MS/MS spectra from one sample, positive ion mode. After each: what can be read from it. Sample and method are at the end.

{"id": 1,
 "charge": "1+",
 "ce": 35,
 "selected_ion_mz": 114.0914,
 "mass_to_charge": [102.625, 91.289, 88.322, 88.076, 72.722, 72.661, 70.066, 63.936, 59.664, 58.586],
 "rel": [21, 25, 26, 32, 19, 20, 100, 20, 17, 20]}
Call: The ion is C6H12NO+. Some main peaks are unassigned, so the spectrum may be mixed. Eluted at 826 s.

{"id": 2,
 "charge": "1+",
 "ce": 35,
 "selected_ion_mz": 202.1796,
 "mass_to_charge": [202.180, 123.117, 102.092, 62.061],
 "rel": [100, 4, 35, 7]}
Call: Likely 4-Hydroxy-1-(2-hydroxyethyl)-2,2,6,6-tetramethylpiperidine, CC1(C)CC(O)CC(C)(C)N1CCO (C11H23NO2, [M+H]+). Class: Piperidines. Eluted at 837 s.
Ranked candidates for C11H23NO2 [M+H]+: 4-Hydroxy-1-(2-hydroxyethyl)-2,2,6,6-tetramethylpiperidine, CC1(C)CC(O)CC(C)(C)N1CCO 0.78; 1-(2-hydroxyethyl)-2,2,5,6-tetramethylpiperidin-4-ol, CC1C(O)CC(C)(C)N(CCO)C1C 0.04; 1-(2-hydroxyethyl)-2,2,5,5-tetramethylpiperidin-4-ol, CC1(C)CN(CCO)C(C)(C)CC1O 0.04; not listed 0.14
Annotated peaks: 202.180 C11H24NO2+ (precursor); 123.117 C9H15+ (C2H9NO2 lost); 102.092 C5H12NO+; 62.061 C2H8NO+

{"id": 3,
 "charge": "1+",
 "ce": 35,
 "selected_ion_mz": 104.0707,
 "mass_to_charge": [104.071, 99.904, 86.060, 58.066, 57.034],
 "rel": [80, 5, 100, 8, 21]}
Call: [M+H]+ of C4H9NO2; best candidate, uncertain: 3-aminoisobutanoic acid, CC(CN)C(=O)O. Eluted at 826 s.
Ranked candidates for C4H9NO2 [M+H]+: 3-aminoisobutanoic acid, CC(CN)C(=O)O 0.62; not listed 0.38
Annotated peaks: 104.071 C4H10NO2+ (precursor); 86.060 C4H8NO+ (H2O lost); 58.066 C3H8N+ (CH2O2 lost); 57.034 C3H5O+ (CH5NO lost)

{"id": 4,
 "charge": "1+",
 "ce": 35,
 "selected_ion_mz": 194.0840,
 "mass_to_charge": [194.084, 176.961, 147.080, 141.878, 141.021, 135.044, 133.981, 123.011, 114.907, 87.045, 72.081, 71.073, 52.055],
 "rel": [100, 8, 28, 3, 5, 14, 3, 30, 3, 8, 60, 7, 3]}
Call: Best ion formula, uncertain: C7H16NO3S+. Eluted at 798 s.
Annotated peaks: 194.084 C7H16NO3S+ (precursor); 123.011 C3H7O3S+ (C4H9N lost); 87.045 C4H7O2+; 72.081 C4H10N+

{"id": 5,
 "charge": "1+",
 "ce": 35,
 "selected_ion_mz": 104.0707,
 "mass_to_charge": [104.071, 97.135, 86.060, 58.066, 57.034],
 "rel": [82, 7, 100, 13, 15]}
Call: [M+H]+ of C4H9NO2; best candidate, uncertain: 3-aminoisobutanoic acid, CC(CN)C(=O)O. Eluted at 777 s.
Ranked candidates for C4H9NO2 [M+H]+: 3-aminoisobutanoic acid, CC(CN)C(=O)O 0.62; not listed 0.38
Annotated peaks: 104.071 C4H10NO2+ (precursor); 86.060 C4H8NO+ (H2O lost); 58.066 C3H8N+ (CH2O2 lost); 57.034 C3H5O+ (CH5NO lost)

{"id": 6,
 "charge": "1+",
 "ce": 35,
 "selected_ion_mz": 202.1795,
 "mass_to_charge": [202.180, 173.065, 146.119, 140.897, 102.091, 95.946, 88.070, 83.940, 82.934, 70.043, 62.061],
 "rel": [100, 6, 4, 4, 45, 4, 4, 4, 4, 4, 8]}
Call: Likely 4-Hydroxy-1-(2-hydroxyethyl)-2,2,6,6-tetramethylpiperidine, CC1(C)CC(O)CC(C)(C)N1CCO (C11H23NO2, [M+H]+). A better scan would help confirm this. Eluted at 784 s.
Ranked candidates for C11H23NO2 [M+H]+: 4-Hydroxy-1-(2-hydroxyethyl)-2,2,6,6-tetramethylpiperidine, CC1(C)CC(O)CC(C)(C)N1CCO 0.72; not listed 0.28
Annotated peaks: 202.180 C11H24NO2+ (precursor); 102.091 C5H12NO+; 62.061 C2H8NO+

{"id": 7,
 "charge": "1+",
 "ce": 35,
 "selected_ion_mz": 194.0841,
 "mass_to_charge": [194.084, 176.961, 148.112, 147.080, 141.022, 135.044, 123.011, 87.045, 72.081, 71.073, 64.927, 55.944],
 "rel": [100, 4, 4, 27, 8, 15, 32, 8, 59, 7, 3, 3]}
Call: Best ion formula, uncertain: C7H16NO3S+. Eluted at 823 s.
Annotated peaks: 194.084 C7H16NO3S+ (precursor); 123.011 C3H7O3S+ (C4H9N lost); 87.045 C4H7O2+; 72.081 C4H10N+

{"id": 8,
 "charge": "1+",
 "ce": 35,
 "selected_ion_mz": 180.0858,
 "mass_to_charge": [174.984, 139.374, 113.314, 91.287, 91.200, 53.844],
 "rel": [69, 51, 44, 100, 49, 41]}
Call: The ion is C6H14NO5+. A better scan would help confirm this. Some main peaks are unassigned, so the spectrum may be mixed. Eluted at 784 s.

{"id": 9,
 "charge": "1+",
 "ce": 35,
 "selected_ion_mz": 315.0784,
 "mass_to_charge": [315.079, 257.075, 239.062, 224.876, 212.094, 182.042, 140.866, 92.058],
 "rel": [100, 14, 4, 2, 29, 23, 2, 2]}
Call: The ion is C10H16N2NaO8+. Class: Carboxylic acids and derivatives. Eluted at 791 s.
Annotated peaks: 315.079 C10H16N2NaO8+ (precursor); 257.075 C8H14N2NaO6+ (C2H2O2 lost); 239.062 C8H12N2NaO5+ (C2H4O3 lost); 182.042 C6H9NNaO4+

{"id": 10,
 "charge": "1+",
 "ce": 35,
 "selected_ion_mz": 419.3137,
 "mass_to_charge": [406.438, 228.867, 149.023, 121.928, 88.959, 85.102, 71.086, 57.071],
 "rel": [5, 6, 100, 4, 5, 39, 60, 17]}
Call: Candidate ion formulas, none certain: C26H43O4+, score 0.84. If C26H43O4+: main product ions: 149.023 C8H5O3+, 85.102 C6H13+, 71.086 C5H11+, 57.071 C4H9+. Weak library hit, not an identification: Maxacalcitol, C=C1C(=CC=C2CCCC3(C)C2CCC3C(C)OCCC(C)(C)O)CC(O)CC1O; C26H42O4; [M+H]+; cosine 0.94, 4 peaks. Eluted at 808 s.

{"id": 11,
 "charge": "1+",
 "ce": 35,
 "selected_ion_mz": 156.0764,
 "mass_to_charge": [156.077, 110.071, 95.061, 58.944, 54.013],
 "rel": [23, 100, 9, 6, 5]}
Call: Likely formula C6H9N3O2 ([M+H]+, ion C6H10N3O2+). Eluted at 787 s.
Ranked candidates for C6H9N3O2 [M+H]+: histidine, NC(Cc1c[nH]cn1)C(=O)O 0.38; Cc1ncc(N)n1CC(=O)O (in silico) 0.04; 3-(1-Pyrazolyl)-alanine, NC(Cn1cccn1)C(=O)O 0.04; not listed 0.54
Annotated peaks: 156.077 C6H10N3O2+ (precursor); 110.071 C5H8N3+ (CH2O2 lost); 95.061 C5H7N2+ (CH3NO2 lost)

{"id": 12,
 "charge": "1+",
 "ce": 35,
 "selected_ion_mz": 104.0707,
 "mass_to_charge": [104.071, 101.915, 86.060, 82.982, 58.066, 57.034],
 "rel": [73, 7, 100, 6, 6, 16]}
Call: [M+H]+ of C4H9NO2; best candidate, uncertain: 3-aminoisobutanoic acid, CC(CN)C(=O)O. Eluted at 801 s.
Ranked candidates for C4H9NO2 [M+H]+: 3-aminoisobutanoic acid, CC(CN)C(=O)O 0.62; not listed 0.38
Annotated peaks: 104.071 C4H10NO2+ (precursor); 86.060 C4H8NO+ (H2O lost); 58.066 C3H8N+ (CH2O2 lost); 57.034 C3H5O+ (CH5NO lost)

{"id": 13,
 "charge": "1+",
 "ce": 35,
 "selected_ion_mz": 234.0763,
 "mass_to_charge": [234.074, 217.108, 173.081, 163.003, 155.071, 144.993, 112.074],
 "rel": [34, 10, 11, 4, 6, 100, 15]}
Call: [M+Na]+ of C7H17NO4S; best candidate, uncertain: C[N+](C)(CCO)CCCS(=O)(=O)[O-]. Class: Organic sulfonic acids and derivatives. Eluted at 819 s.
Ranked candidates for C7H17NO4S [M+Na]+: C[N+](C)(CCO)CCCS(=O)(=O)[O-] 0.59; not listed 0.41
Annotated peaks: 234.074 C7H17NNaO4S+ (precursor); 163.003 C3H8NaO4S+ (C4H9N lost); 144.993 C3H6NaO3S+ (C4H11NO lost); 112.074 C4H11NNaO+

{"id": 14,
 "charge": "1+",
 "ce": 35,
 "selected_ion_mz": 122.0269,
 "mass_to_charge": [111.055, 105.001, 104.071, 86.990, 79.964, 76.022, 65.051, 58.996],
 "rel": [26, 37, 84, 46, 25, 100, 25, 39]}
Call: Tentatively Cysteine, NC(CS)C(=O)O or a related isomer (C3H7NO2S, [M+H]+). The spectrum may be mixed. Eluted at 787 s.
Ranked candidates for C3H7NO2S [M+H]+: Cysteine, NC(CS)C(=O)O 0.38; not listed 0.62
Annotated peaks: 105.001 C3H5O2S+ (NH3 lost); 86.990 C3H3OS+ (H2O + NH3 lost); 76.022 C2H6NS+ (CH2O2 lost); 58.996 C2H3S+ (CH5NO2 lost)

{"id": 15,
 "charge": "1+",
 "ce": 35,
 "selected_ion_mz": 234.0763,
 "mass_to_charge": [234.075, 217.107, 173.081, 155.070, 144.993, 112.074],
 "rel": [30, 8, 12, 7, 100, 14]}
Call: [M+Na]+ of C7H17NO4S; best candidate, uncertain: C[N+](C)(CCO)CCCS(=O)(=O)[O-]. Class: Organic sulfonic acids and derivatives. Eluted at 794 s.
Ranked candidates for C7H17NO4S [M+Na]+: C[N+](C)(CCO)CCCS(=O)(=O)[O-] 0.59; not listed 0.41
Annotated peaks: 234.075 C7H17NNaO4S+ (precursor); 144.993 C3H6NaO3S+ (C4H11NO lost); 112.074 C4H11NNaO+

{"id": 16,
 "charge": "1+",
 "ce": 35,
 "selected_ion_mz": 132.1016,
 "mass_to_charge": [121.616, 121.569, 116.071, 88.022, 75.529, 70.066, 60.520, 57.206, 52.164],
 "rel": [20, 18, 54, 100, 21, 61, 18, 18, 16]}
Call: The ion is C6H14NO2+. Some main peaks are unassigned, so the spectrum may be mixed. Eluted at 774 s.

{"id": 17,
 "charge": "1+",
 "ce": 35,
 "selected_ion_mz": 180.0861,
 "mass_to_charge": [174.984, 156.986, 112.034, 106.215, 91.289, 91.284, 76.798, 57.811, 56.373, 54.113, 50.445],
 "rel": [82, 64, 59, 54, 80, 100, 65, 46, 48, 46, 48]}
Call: Best ion formula, uncertain: C6H14NO5+. Some main peaks are unassigned, so the spectrum may be mixed. Eluted at 833 s.

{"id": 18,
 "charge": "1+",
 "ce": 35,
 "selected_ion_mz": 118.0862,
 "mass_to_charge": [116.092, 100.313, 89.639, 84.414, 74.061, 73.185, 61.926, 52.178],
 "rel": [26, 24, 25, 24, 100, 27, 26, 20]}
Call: The ion is C5H12NO2+. Some main peaks are unassigned, so the spectrum may be mixed. Eluted at 780 s.

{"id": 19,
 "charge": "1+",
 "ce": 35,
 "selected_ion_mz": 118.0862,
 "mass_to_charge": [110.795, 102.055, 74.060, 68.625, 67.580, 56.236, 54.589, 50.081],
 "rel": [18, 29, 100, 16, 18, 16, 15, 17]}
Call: The ion is C5H12NO2+. Eluted at 830 s.
Annotated peaks: 102.055 C4H8NO2+ (CH4 lost); 74.060 C3H8NO+ (C2H4O lost)

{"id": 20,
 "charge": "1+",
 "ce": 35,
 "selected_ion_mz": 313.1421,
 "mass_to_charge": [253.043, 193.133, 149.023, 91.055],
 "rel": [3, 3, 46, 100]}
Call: [M+H]+ of C19H20O4; probably Benzyl butyl phthalate, CCCCOC(=O)c1ccccc1C(=O)OCc1ccccc1 or a near isomer. Class: Benzene and substituted derivatives. Eluted at 774 s.
Ranked candidates for C19H20O4 [M+H]+: Benzyl butyl phthalate, CCCCOC(=O)c1ccccc1C(=O)OCc1ccccc1 0.86; not listed 0.14
Annotated peaks: 149.023 C8H5O3+; 91.055 C7H7+

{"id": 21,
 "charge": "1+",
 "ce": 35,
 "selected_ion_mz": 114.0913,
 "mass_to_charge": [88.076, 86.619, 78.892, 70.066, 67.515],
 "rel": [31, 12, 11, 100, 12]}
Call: The ion is C6H12NO+. Eluted at 777 s.
Ranked candidates for C6H11NO [M+H]+: 2,4,5-trimethyl-2,5-dihydro-1,3-oxazole, CC1=NC(C)OC1C 0.26; not listed 0.74
Annotated peaks: 88.076 C4H10NO+ (C2H2 lost); 70.066 C4H8N+ (C2H4O lost)

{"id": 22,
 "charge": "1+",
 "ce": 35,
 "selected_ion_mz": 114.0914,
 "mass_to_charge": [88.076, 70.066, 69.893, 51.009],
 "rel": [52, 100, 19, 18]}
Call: Best ion formula, uncertain: C6H12NO+. Eluted at 801 s.
Ranked candidates for C6H11NO [M+H]+: 2,4,5-trimethyl-2,5-dihydro-1,3-oxazole, CC1=NC(C)OC1C 0.26; not listed 0.74
Annotated peaks: 88.076 C4H10NO+ (C2H2 lost); 70.066 C4H8N+ (C2H4O lost)

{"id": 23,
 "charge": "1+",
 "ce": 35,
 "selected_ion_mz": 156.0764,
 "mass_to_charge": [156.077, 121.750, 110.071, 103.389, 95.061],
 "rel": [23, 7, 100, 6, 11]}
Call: histidine, NC(Cc1c[nH]cn1)C(=O)O; C6H9N3O2, [M+H]+. No standard was run. Eluted at 833 s.
Ranked candidates for C6H9N3O2 [M+H]+: histidine, NC(Cc1c[nH]cn1)C(=O)O 0.95; not listed 0.05
Annotated peaks: 156.077 C6H10N3O2+ (precursor); 110.071 C5H8N3+ histidine immonium; 95.061 C5H7N2+ (CH3NO2 lost)

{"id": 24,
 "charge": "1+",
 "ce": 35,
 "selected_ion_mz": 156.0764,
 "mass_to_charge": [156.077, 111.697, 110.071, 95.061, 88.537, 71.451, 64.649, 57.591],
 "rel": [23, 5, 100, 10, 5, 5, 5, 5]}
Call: histidine, NC(Cc1c[nH]cn1)C(=O)O; C6H9N3O2, [M+H]+. No standard was run. Class: Carboxylic acids and derivatives. Eluted at 812 s.
Ranked candidates for C6H9N3O2 [M+H]+: histidine, NC(Cc1c[nH]cn1)C(=O)O 0.95; not listed 0.05
Annotated peaks: 156.077 C6H10N3O2+ (precursor); 110.071 C5H8N3+ histidine immonium; 95.061 C5H7N2+ (CH3NO2 lost)

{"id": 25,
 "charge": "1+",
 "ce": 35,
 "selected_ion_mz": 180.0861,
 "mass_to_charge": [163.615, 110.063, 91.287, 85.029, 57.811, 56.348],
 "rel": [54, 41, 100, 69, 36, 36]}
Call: The ion is C6H14NO5+. A better scan would help confirm this. Some main peaks are unassigned, so the spectrum may be mixed. Eluted at 808 s.

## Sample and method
Sample origin: Mus musculus
Mass spectrometer: Thermo Q Exactive Orbitrap
Preparation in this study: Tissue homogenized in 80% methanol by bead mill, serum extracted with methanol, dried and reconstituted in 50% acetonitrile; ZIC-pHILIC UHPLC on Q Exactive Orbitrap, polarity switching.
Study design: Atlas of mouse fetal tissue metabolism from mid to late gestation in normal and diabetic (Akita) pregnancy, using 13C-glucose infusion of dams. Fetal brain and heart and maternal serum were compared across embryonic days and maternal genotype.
Sample: treatment: 13C-glucose infusion of dam for 3 hours; health: diabetic pregnancy (hyperglycemic); material: maternal serum; genotype: Akita diabetic dam; time: embryonic day 15
Title: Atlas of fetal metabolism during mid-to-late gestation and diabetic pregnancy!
